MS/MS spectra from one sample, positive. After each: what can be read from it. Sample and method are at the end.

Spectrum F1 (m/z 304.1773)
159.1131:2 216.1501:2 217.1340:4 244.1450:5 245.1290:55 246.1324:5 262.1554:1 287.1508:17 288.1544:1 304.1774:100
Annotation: [M+H]+ of C15H21N5O2; probably N=C(N)NCCCC1NC(=O)C(Cc2ccccc2)NC1=O or a near isomer. Likely class: Carboxylic acids and derivatives. Estimated probability 0.74. Observed at 51 s.
Ranked candidates for C15H21N5O2 [M+H]+: N=C(N)NCCCC1NC(=O)C(Cc2ccccc2)NC1=O, p=74%; other, p=26%
Assigned peaks: 304.1774 C15H22N5O2+ (precursor); 287.1508 C15H19N4O2+ (loss of NH3); 245.1290 C14H17N2O2+ (loss of CH5N3); 244.1450 C14H18N3O+ (loss of CH4N2O); 217.1340 C13H17N2O+ (loss of C2H5N3O); 159.1131 C7H15N2O2+ (loss of C8H7N3)

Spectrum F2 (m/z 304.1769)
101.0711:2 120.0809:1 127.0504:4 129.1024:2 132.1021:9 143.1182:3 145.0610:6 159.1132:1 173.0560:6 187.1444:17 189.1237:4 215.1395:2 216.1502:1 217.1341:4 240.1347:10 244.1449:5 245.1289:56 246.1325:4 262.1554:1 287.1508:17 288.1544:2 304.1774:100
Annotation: Tentatively N=C(N)NCCCC1NC(=O)C(Cc2ccccc2)NC1=O or a related isomer (C15H21N5O2, [M+H]+). Likely class: Carboxylic acids and derivatives. Estimated probability 0.63. Observed at 57 s.
Ranked candidates for C15H21N5O2 [M+H]+: N=C(N)NCCCC1NC(=O)C(Cc2ccccc2)NC1=O, p=63%; other, p=37%
Assigned peaks: 304.1774 C15H22N5O2+ (precursor); 287.1508 C15H19N4O2+ (loss of NH3); 245.1289 C14H17N2O2+ (loss of CH5N3); 244.1449 C14H18N3O+ (loss of CH4N2O); 217.1341 C13H17N2O+ (loss of C2H5N3O); 187.1444 C9H19N2O2+ (loss of C6H3N3); 143.1182 C7H15N2O+ (loss of C8H7N3O); 132.1021 C6H14NO2+ (loss of C9H8N4); 127.0504 C5H7N2O2+ (loss of C10H15N3)

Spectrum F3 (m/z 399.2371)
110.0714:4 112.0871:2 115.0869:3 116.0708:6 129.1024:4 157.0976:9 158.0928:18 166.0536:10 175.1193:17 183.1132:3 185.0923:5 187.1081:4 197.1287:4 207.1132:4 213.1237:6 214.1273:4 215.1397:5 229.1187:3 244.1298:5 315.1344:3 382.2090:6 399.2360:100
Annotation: C17H31N6O5+; most likely C17H30N6O5 as [M+H]+. No structure assigned. A better scan would help confirm this. Estimated probability 0.74. Observed at 58 s.
Assigned peaks: 399.2360 C17H31N6O5+ (precursor); 382.2090 C17H28N5O5+ (loss of NH3); 244.1298 C10H18N3O4+ (loss of C7H13N3O); 229.1187 C10H17N2O4+ (loss of C7H14N4O); 215.1397 C10H19N2O3+ (loss of C7H12N4O2); 213.1237 C10H17N2O3+ (loss of C7H14N4O2); 207.1132 C11H15N2O2+ (loss of C6H16N4O3); 197.1287 C10H17N2O2+; 187.1081 C8H15N2O3+; 185.0923 C8H13N2O3+; 183.1132 C9H15N2O2+; 175.1193 C6H15N4O2+; 166.0536 C11H6N2+•; 158.0928 C6H12N3O2+; 157.0976 C7H13N2O2+; 116.0708 C5H10NO2+; 115.0869 C5H11N2O+; 112.0871 C5H10N3+; 110.0714 C5H8N3+

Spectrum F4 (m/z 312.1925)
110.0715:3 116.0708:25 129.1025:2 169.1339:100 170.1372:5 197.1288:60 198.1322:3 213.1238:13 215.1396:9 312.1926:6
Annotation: Tentatively Pro-Val-Pro, CC(C)C(NC(=O)C1CCCN1)C(=O)N1CCCC1C(=O)O or a related isomer (C15H25N3O4, [M+H]+). Estimated probability 0.52. Observed at 59 s.
Ranked candidates for C15H25N3O4 [M+H]+: Pro-Val-Pro, CC(C)C(NC(=O)C1CCCN1)C(=O)N1CCCC1C(=O)O, p=42%; Val-pro-pro, CC(C)C(N)C(=O)N1CCCC1C(=O)N1CCCC1C(=O)O, p=11%; other, p=47%
Assigned peaks: 312.1926 C15H26N3O4+ (precursor); 215.1396 C10H19N2O3+ (loss of C5H7NO); 213.1238 C10H17N2O3+ (loss of C5H9NO); 197.1288 C10H17N2O2+ (loss of C5H9NO2); 169.1339 C9H17N2O+ (loss of C6H9NO3); 116.0708 C5H10NO2+ (loss of C10H16N2O2)

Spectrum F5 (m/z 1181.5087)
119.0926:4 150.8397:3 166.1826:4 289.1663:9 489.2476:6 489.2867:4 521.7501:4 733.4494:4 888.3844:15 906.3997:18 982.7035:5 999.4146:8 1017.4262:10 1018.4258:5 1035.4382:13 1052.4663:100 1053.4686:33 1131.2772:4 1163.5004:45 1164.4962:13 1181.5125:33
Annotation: Mass differences fit H2O to 1163.5004, C5H7NO3 to 1052.4663. Observed at 61 s.

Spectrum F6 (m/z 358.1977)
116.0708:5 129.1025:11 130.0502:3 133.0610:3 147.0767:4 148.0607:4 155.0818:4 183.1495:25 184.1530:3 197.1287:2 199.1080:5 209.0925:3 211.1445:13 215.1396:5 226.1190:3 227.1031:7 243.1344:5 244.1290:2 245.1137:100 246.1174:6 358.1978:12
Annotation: Tentatively Ile-Pro-Glu, CCC(C)C(N)C(=O)N1CCCC1C(=O)NC(CCC(=O)O)C(=O)O or a related isomer (C16H27N3O6, [M+H]+). Estimated probability 0.52. Observed at 61 s.
Ranked candidates for C16H27N3O6 [M+H]+: Ile-Pro-Glu, CCC(C)C(N)C(=O)N1CCCC1C(=O)NC(CCC(=O)O)C(=O)O, p=16%; Leu-Pro-Glu, CC(C)CC(N)C(=O)N1CCCC1C(=O)NC(CCC(=O)O)C(=O)O, p=10%; other, p=74%
Assigned peaks: 358.1978 C16H28N3O6+ (precursor); 245.1137 C10H17N2O5+ (loss of C6H11NO); 243.1344 C11H19N2O4+ (loss of C5H9NO2); 227.1031 C10H15N2O4+ (loss of C6H13NO2); 215.1396 C10H19N2O3+ (loss of C6H9NO3); 211.1445 C11H19N2O2+ (loss of C5H9NO4); 199.1080 C9H15N2O3+ (loss of C7H13NO3); 183.1495 C10H19N2O+ (loss of C6H9NO5); 155.0818 C7H11N2O2+; 116.0708 C5H10NO2+

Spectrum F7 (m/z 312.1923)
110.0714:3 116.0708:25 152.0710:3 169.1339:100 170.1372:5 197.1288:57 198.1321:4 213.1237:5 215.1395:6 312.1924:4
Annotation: Tentatively Pro-Val-Pro, CC(C)C(NC(=O)C1CCCN1)C(=O)N1CCCC1C(=O)O or a related isomer (C15H25N3O4, [M+H]+). Estimated probability 0.52. Observed at 65 s.
Ranked candidates for C15H25N3O4 [M+H]+: Pro-Val-Pro, CC(C)C(NC(=O)C1CCCN1)C(=O)N1CCCC1C(=O)O, p=42%; Val-pro-pro, CC(C)C(N)C(=O)N1CCCC1C(=O)N1CCCC1C(=O)O, p=11%; other, p=47%
Assigned peaks: 312.1924 C15H26N3O4+ (precursor); 215.1395 C10H19N2O3+ (loss of C5H7NO); 213.1237 C10H17N2O3+ (loss of C5H9NO); 197.1288 C10H17N2O2+ (loss of C5H9NO2); 169.1339 C9H17N2O+ (loss of C6H9NO3); 116.0708 C5H10NO2+ (loss of C10H16N2O2)

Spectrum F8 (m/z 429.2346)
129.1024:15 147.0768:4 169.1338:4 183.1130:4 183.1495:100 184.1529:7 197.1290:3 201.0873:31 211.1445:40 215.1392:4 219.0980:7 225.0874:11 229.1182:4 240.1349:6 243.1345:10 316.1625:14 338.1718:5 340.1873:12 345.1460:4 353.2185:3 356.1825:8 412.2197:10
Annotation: C19H33N4O7+; most likely C19H32N4O7 as [M+H]+. No structure assigned. Estimated probability 0.73. Observed at 65 s.
Assigned peaks: 356.1825 C16H26N3O6+ (loss of C3H7NO); 340.1873 C16H26N3O5+ (loss of C3H7NO2); 338.1718 C16H24N3O5+ (loss of C3H9NO2); 316.1625 C14H24N2O6+•; 243.1345 C11H19N2O4+ (loss of C8H14N2O3); 240.1349 C11H18N3O3+ (loss of C8H15NO4); 229.1182 C10H17N2O4+; 225.0874 C10H13N2O4+; 219.0980 C8H15N2O5+; 215.1392 C10H19N2O3+; 211.1445 C11H19N2O2+; 201.0873 C8H13N2O4+; 183.1495 C10H19N2O+; 169.1338 C9H17N2O+

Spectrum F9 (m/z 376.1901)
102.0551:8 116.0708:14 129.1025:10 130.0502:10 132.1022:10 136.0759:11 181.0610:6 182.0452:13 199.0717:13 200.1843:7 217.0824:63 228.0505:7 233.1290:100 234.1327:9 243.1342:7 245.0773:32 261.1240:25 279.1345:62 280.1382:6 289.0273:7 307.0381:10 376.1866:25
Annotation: By mass alone: 136.0759 C8H10NO+, 132.1022 C6H14NO2+, 130.0502 C5H8NO3+, 116.0708 C5H10NO2+, 102.0551 C4H8NO2+. Candidate ion formulas, none certain: C16H30N3O5S+ (score 0.09, explains 76%). Observed at 71 s.

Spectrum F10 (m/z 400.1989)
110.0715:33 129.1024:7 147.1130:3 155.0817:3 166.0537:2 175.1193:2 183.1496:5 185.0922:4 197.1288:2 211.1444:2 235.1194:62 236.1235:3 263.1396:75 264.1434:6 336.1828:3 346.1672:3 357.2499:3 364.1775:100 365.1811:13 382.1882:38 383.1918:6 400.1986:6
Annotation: Tentatively NC(Cc1cnc[nH]1)C(=O)N1CCCC1C(=O)NC(Cc1ccccc1)C(=O)O or a related isomer (C20H25N5O4, [M+H]+). Likely class: Polypeptides. Estimated probability 0.63. Observed at 72 s.
Ranked candidates for C20H25N5O4 [M+H]+: NC(Cc1cnc[nH]1)C(=O)N1CCCC1C(=O)NC(Cc1ccccc1)C(=O)O, p=63%; other, p=37%
Assigned peaks: 400.1986 C20H26N5O4+ (precursor); 382.1882 C20H24N5O3+ (loss of H2O); 364.1775 C20H22N5O2+ (loss of 2 H2O); 263.1396 C14H19N2O3+ (loss of C6H7N3O); 235.1194 C11H15N4O2+ (loss of C9H11NO2); 183.1496 C10H19N2O+; 110.0715 C5H8N3+

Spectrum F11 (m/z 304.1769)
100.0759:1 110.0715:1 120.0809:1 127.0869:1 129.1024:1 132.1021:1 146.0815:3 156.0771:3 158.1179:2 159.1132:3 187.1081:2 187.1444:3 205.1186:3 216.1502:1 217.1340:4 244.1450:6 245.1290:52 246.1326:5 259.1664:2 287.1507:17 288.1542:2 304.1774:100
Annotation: Tentatively N=C(N)NCCCC1NC(=O)C(Cc2ccccc2)NC1=O or a related isomer (C15H21N5O2, [M+H]+). Likely class: Carboxylic acids and derivatives. Estimated probability 0.65. Observed at 74 s.
Ranked candidates for C15H21N5O2 [M+H]+: N=C(N)NCCCC1NC(=O)C(Cc2ccccc2)NC1=O, p=65%; other, p=35%
Assigned peaks: 304.1774 C15H22N5O2+ (precursor); 287.1507 C15H19N4O2+ (loss of NH3); 245.1290 C14H17N2O2+ (loss of CH5N3); 244.1450 C14H18N3O+ (loss of CH4N2O); 217.1340 C13H17N2O+ (loss of C2H5N3O); 187.1444 C9H19N2O2+ (loss of C6H3N3); 159.1132 C7H15N2O2+ (loss of C8H7N3); 156.0771 C6H10N3O2+ (loss of C9H12N2)

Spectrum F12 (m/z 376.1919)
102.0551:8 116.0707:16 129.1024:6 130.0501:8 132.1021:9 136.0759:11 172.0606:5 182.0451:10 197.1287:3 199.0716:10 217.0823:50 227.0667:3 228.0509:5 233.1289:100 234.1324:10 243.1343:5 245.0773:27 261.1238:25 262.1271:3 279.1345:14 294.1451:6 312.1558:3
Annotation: By mass alone: 172.0606 C7H10NO4+, 136.0759 C8H10NO+, 132.1021 C6H14NO2+, 130.0501 C5H8NO3+, 116.0707 C5H10NO2+, 102.0551 C4H8NO2+. Observed at 76 s.

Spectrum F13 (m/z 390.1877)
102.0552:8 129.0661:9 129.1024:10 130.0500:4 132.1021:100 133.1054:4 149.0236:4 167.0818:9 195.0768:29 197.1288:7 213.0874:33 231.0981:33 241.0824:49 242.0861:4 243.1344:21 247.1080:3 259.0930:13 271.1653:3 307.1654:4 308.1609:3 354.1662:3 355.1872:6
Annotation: Tentatively Glu-Ile-Glu, CCC(C)C(NC(=O)C(N)CCC(=O)O)C(=O)NC(CCC(=O)O)C(=O)O or a related isomer (C16H27N3O8, [M+H]+). Estimated probability 0.51. Observed at 76 s.
Assigned peaks: 259.0930 C10H15N2O6+ (loss of C6H13NO2); 243.1344 C11H19N2O4+ (loss of C5H9NO4); 241.0824 C10H13N2O5+ (loss of C6H15NO3); 231.0981 C9H15N2O5+ (loss of C7H13NO3); 213.0874 C9H13N2O4+ (loss of C7H15NO4); 197.1288 C10H17N2O2+ (loss of C6H11NO6); 195.0768 C9H11N2O3+ (loss of C7H17NO5); 167.0818 C8H11N2O2+; 132.1021 C6H14NO2+; 130.0500 C5H8NO3+; 129.0661 C5H9N2O2+; 102.0552 C4H8NO2+

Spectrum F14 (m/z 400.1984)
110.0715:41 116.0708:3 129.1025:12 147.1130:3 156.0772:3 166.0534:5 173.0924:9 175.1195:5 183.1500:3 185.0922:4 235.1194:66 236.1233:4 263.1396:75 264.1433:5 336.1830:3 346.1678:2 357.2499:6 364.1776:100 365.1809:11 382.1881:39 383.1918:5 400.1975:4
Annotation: Tentatively NC(Cc1cnc[nH]1)C(=O)N1CCCC1C(=O)NC(Cc1ccccc1)C(=O)O or a related isomer (C20H25N5O4, [M+H]+). Estimated probability 0.63. Observed at 78 s.
Ranked candidates for C20H25N5O4 [M+H]+: NC(Cc1cnc[nH]1)C(=O)N1CCCC1C(=O)NC(Cc1ccccc1)C(=O)O, p=63%; other, p=37%
Assigned peaks: 400.1975 C20H26N5O4+ (precursor); 382.1881 C20H24N5O3+ (loss of H2O); 364.1776 C20H22N5O2+ (loss of 2 H2O); 263.1396 C14H19N2O3+ (loss of C6H7N3O); 235.1194 C11H15N4O2+ (loss of C9H11NO2); 175.1195 C6H15N4O2+; 173.0924 C7H13N2O3+; 110.0715 C5H8N3+

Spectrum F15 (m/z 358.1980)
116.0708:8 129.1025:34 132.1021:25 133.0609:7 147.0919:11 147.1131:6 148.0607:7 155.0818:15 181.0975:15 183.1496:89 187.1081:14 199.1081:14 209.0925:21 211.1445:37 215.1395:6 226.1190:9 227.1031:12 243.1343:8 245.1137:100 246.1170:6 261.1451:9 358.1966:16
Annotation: Tentatively Ile-Pro-Glu, CCC(C)C(N)C(=O)N1CCCC1C(=O)NC(CCC(=O)O)C(=O)O or a related isomer (C16H27N3O6, [M+H]+). Estimated probability 0.52. Observed at 79 s.
Ranked candidates for C16H27N3O6 [M+H]+: Ile-Pro-Glu, CCC(C)C(N)C(=O)N1CCCC1C(=O)NC(CCC(=O)O)C(=O)O, p=15%; Leu-Pro-Glu, CC(C)CC(N)C(=O)N1CCCC1C(=O)NC(CCC(=O)O)C(=O)O, p=10%; other, p=75%
Assigned peaks: 358.1966 C16H28N3O6+ (precursor); 261.1451 C11H21N2O5+ (loss of C5H7NO); 245.1137 C10H17N2O5+ (loss of C6H11NO); 243.1343 C11H19N2O4+ (loss of C5H9NO2); 227.1031 C10H15N2O4+ (loss of C6H13NO2); 226.1190 C10H16N3O3+ (loss of C6H12O3); 215.1395 C10H19N2O3+ (loss of C6H9NO3); 211.1445 C11H19N2O2+ (loss of C5H9NO4); 209.0925 C10H13N2O3+ (loss of C6H15NO3); 199.1081 C9H15N2O3+ (loss of C7H13NO3); 187.1081 C8H15N2O3+ (loss of C8H13NO3); 183.1496 C10H19N2O+ (loss of C6H9NO5); 181.0975 C9H13N2O2+ (loss of C7H15NO4); 155.0818 C7H11N2O2+; 148.0607 C5H10NO4+; 147.1131 C6H15N2O2+; 147.0919 C9H11N2+; 133.0609 C4H9N2O3+; 132.1021 C6H14NO2+; 116.0708 C5H10NO2+

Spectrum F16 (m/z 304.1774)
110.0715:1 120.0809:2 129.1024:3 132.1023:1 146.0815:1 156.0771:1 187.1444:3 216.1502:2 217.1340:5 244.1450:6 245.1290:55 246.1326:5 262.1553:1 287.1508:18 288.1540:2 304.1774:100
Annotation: Tentatively N=C(N)NCCCC1NC(=O)C(Cc2ccccc2)NC1=O or a related isomer (C15H21N5O2, [M+H]+). Estimated probability 0.66. Observed at 80 s.
Ranked candidates for C15H21N5O2 [M+H]+: N=C(N)NCCCC1NC(=O)C(Cc2ccccc2)NC1=O, p=66%; other, p=34%
Assigned peaks: 304.1774 C15H22N5O2+ (precursor); 287.1508 C15H19N4O2+ (loss of NH3); 245.1290 C14H17N2O2+ (loss of CH5N3); 244.1450 C14H18N3O+ (loss of CH4N2O); 217.1340 C13H17N2O+ (loss of C2H5N3O); 187.1444 C9H19N2O2+ (loss of C6H3N3)

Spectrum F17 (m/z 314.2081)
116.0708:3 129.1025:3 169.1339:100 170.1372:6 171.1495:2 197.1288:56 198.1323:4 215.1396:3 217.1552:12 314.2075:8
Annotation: [M+H]+ of C15H27N3O4; probably Pro-Val-Val, CC(C)C(NC(=O)C(NC(=O)C1CCCN1)C(C)C)C(=O)O or a near isomer. Estimated probability 0.79. Observed at 81 s.
Ranked candidates for C15H27N3O4 [M+H]+: Pro-Val-Val, CC(C)C(NC(=O)C(NC(=O)C1CCCN1)C(C)C)C(=O)O, p=79%; other, p=21%
Assigned peaks: 314.2075 C15H28N3O4+ (precursor); 217.1552 C10H21N2O3+ (loss of C5H7NO); 197.1288 C10H17N2O2+ (loss of C5H11NO2); 169.1339 C9H17N2O+ (loss of C6H11NO3)

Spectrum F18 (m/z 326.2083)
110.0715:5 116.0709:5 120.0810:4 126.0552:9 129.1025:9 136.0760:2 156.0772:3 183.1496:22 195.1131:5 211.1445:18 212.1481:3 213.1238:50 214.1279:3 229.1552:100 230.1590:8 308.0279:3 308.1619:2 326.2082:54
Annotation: Tentatively Pro-Pro-Ile, CCC(C)C(NC(=O)C1CCCN1C(=O)C1CCCN1)C(=O)O or a related isomer (C16H27N3O4, [M+H]+). Estimated probability 0.51. Observed at 87 s.
Ranked candidates for C16H27N3O4 [M+H]+: Pro-Ile-Pro, CCC(C)C(NC(=O)C1CCCN1)C(=O)N1CCCC1C(=O)O, p=20%; Pro-Pro-Ile, CCC(C)C(NC(=O)C1CCCN1C(=O)C1CCCN1)C(=O)O, p=11%; Pro-Leu-Pro, CC(C)CC(NC(=O)C1CCCN1)C(=O)N1CCCC1C(=O)O, p=8%; Pro-Pro-Leu, CC(C)CC(NC(=O)C1CCCN1C(=O)C1CCCN1)C(=O)O, p=5%; other, p=56%
Assigned peaks: 326.2082 C16H28N3O4+ (precursor); 229.1552 C11H21N2O3+ (loss of C5H7NO); 213.1238 C10H17N2O3+ (loss of C6H11NO); 211.1445 C11H19N2O2+ (loss of C5H9NO2); 195.1131 C10H15N2O2+ (loss of C6H13NO2); 183.1496 C10H19N2O+ (loss of C6H9NO3); 126.0552 C6H8NO2+; 116.0709 C5H10NO2+; 110.0715 C5H8N3+

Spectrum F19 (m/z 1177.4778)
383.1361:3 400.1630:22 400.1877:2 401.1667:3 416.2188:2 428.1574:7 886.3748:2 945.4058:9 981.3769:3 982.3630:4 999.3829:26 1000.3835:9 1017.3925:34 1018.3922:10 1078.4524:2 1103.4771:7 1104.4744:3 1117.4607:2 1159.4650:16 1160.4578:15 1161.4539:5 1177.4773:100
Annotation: Mass differences fit H2O to 1159.4650, C2H2O3 to 1103.4771. Observed at 95 s.

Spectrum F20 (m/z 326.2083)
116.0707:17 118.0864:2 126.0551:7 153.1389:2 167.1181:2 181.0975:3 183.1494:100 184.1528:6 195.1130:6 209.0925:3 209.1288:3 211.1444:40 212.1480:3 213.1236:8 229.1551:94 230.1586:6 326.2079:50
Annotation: Tentatively Pro-Pro-Ile, CCC(C)C(NC(=O)C1CCCN1C(=O)C1CCCN1)C(=O)O or a related isomer (C16H27N3O4, [M+H]+). Estimated probability 0.51. Observed at 98 s.
Ranked candidates for C16H27N3O4 [M+H]+: Pro-Ile-Pro, CCC(C)C(NC(=O)C1CCCN1)C(=O)N1CCCC1C(=O)O, p=20%; Pro-Pro-Ile, CCC(C)C(NC(=O)C1CCCN1C(=O)C1CCCN1)C(=O)O, p=11%; Pro-Leu-Pro, CC(C)CC(NC(=O)C1CCCN1)C(=O)N1CCCC1C(=O)O, p=8%; Pro-Pro-Leu, CC(C)CC(NC(=O)C1CCCN1C(=O)C1CCCN1)C(=O)O, p=5%; other, p=56%
Assigned peaks: 326.2079 C16H28N3O4+ (precursor); 229.1551 C11H21N2O3+ (loss of C5H7NO); 213.1236 C10H17N2O3+ (loss of C6H11NO); 211.1444 C11H19N2O2+ (loss of C5H9NO2); 195.1130 C10H15N2O2+ (loss of C6H13NO2); 183.1494 C10H19N2O+ (loss of C6H9NO3); 126.0551 C6H8NO2+; 116.0707 C5H10NO2+

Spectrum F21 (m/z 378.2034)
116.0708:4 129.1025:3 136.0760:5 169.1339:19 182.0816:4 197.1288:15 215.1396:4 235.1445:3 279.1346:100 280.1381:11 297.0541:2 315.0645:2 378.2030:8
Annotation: Tentatively Val-Pro-Tyr, CC(C)C(N)C(=O)N1CCCC1C(=O)NC(Cc1ccc(O)cc1)C(=O)O or a related isomer (C19H27N3O5, [M+H]+). Estimated probability 0.63. Observed at 99 s.
Ranked candidates for C19H27N3O5 [M+H]+: Val-Pro-Tyr, CC(C)C(N)C(=O)N1CCCC1C(=O)NC(Cc1ccc(O)cc1)C(=O)O, p=63%; other, p=37%
Assigned peaks: 378.2030 C19H28N3O5+ (precursor); 279.1346 C14H19N2O4+ (loss of C5H9NO); 197.1288 C10H17N2O2+ (loss of C9H11NO3); 169.1339 C9H17N2O+; 136.0760 C8H10NO+

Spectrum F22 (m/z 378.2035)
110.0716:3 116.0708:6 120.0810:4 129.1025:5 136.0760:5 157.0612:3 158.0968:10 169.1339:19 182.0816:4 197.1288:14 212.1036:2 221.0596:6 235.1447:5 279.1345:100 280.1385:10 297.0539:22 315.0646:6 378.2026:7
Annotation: Tentatively Val-Pro-Tyr, CC(C)C(N)C(=O)N1CCCC1C(=O)NC(Cc1ccc(O)cc1)C(=O)O or a related isomer (C19H27N3O5, [M+H]+). Estimated probability 0.65. Observed at 104 s.
Ranked candidates for C19H27N3O5 [M+H]+: Val-Pro-Tyr, CC(C)C(N)C(=O)N1CCCC1C(=O)NC(Cc1ccc(O)cc1)C(=O)O, p=65%; other, p=35%
Assigned peaks: 378.2026 C19H28N3O5+ (precursor); 279.1345 C14H19N2O4+ (loss of C5H9NO); 235.1447 C13H19N2O2+ (loss of C6H9NO3); 197.1288 C10H17N2O2+ (loss of C9H11NO3); 169.1339 C9H17N2O+; 158.0968 C11H12N+; 136.0760 C8H10NO+; 116.0708 C5H10NO2+

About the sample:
Source: Pseudomonas sp. OV397
Acquired on: Q Exactive
Strain: Pseudomonas sp. OV397
Extract: methanol-water (1:1)
Medium: R2A
Material: culture supernatant
Method: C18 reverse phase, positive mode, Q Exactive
Project: Populus trees 153 microbial isolates
Accession: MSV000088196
